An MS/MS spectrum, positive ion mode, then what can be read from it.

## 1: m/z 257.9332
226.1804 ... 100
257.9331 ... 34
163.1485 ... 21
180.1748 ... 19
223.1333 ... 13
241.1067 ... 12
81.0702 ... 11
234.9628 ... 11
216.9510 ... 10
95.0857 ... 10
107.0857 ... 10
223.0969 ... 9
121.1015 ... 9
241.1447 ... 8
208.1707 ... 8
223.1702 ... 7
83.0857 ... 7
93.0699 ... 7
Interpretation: No confident match or formula. Elutes at 13.4 min.

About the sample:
Instrument: Q Exactive
Study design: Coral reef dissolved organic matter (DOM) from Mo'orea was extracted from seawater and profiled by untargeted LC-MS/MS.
Method: Q Exactive LC-MS/MS, PPL extract
Run type: standard
Dataset: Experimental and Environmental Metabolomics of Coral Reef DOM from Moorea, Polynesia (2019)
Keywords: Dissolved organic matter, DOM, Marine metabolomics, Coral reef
